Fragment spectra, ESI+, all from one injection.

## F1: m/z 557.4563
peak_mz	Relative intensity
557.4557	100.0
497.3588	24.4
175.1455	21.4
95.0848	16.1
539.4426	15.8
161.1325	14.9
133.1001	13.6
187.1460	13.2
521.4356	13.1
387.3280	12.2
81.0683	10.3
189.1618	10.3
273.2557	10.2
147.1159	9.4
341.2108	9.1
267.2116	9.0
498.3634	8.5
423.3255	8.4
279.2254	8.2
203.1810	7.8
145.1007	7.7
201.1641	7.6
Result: Composition C36H61O4+; not identified further. Retention time: 388 s.

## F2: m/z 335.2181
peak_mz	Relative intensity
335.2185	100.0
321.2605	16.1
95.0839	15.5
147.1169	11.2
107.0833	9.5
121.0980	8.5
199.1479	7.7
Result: Tentative composition C18H32NaO4+. Retention time: 331 s.

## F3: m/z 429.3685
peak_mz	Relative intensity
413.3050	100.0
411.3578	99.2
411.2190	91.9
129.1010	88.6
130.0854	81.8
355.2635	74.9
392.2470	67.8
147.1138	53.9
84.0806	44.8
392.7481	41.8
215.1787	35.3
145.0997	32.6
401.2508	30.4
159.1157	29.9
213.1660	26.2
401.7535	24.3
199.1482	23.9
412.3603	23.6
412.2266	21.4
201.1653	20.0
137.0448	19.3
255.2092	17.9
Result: Small ions: 159.1157 C12H15+, 145.0997 C11H13+, 137.0448 C5H5N4O+, 130.0854 C6H12NO2+, 84.0806 C5H10N+. Commonly read as 84.0806 (lysine or pipecolate immonium), though other structures fit. No formula scored well. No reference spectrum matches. Retention time: 326 s.

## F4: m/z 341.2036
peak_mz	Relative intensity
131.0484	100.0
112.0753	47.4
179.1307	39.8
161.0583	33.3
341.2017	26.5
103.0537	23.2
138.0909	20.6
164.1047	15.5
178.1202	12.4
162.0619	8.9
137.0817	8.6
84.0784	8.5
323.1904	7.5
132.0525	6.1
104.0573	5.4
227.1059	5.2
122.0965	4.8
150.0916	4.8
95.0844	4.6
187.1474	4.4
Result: Small ions: 138.0909 C8H12NO+, 112.0753 C6H10NO+, 103.0537 C8H7+. No formula scored well. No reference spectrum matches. Retention time: 387 s.

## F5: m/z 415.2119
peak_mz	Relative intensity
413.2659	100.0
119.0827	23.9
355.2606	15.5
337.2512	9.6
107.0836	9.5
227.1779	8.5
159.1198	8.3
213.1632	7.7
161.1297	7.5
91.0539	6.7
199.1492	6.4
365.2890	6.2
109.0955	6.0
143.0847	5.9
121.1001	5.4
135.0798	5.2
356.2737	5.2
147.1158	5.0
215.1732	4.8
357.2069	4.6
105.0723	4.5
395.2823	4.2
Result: Tentative composition C24H31O6+. This scan alone may not settle the call. Some main peaks are unassigned, so the spectrum may be mixed. Retention time: 344 s.

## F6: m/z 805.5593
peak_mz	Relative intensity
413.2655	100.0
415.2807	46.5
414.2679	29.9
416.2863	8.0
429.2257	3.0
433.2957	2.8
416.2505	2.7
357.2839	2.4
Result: [M+Na]+ of C48H78O8; a weak lead is CC(CCC(=O)O)C1CCC2C3C(O)CC4CC(OC(=O)CCC(C)C5CCC6C7C(O)CC8CC(O)CCC8(C)C7CC(O)C56C)CCC4(C)C3CCC12C or something close to it. Another ion of the same compound would help confirm this. Retention time: 358 s.
Peaks: 413.2655 C26H37O4+

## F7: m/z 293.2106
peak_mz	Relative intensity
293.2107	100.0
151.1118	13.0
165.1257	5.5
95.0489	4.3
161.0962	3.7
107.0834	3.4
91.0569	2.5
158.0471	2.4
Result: Tentative composition C18H29O3+. Retention time: 369 s.

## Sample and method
Species: Homo sapiens
MS platform: maXis
Preparation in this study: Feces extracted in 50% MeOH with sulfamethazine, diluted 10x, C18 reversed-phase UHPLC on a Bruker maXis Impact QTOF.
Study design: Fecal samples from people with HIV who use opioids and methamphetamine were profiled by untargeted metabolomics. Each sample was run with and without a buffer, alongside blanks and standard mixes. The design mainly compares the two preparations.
Treatment: no buffer
Clinical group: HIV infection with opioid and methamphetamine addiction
Material: feces
Method: C18 RP-UHPLC, Bruker maXis Impact
Extract: 50% methanol
Data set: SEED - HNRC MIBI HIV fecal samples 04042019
Keywords: CMI, SEED, HIV, fecal, Human
